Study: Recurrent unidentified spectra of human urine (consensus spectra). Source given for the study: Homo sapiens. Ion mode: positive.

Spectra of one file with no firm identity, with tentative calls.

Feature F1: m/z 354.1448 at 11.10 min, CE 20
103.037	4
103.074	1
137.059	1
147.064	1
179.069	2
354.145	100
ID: Tentative formulas, best first: C19H20N3O4+, score 0.69. The first would be C19H19N3O4 as [M+H]+.

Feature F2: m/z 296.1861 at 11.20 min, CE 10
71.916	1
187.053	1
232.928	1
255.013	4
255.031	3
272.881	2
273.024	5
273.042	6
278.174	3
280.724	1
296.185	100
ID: Best ion formula, uncertain: C16H26NO4+.

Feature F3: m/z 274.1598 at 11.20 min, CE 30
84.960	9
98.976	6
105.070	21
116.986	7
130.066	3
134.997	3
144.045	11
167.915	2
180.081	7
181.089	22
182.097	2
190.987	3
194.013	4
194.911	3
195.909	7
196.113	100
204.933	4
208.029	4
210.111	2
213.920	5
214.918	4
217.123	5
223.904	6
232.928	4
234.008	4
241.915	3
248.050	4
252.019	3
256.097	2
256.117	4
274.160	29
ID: Ion C20H20N+, likely [M+H]+ of C20H19N; structure open. This scan alone may not settle the call. Confidence 0.85.
Ranked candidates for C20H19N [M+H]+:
- N-phenyl-2-(1-phenylethyl)aniline, CC(c1ccccc1)c1ccccc1Nc1ccccc1 0.33
- CC(c1ccccc1)c1cccc(-c2ccccc2)c1N (in silico) 0.06
- something else 0.61
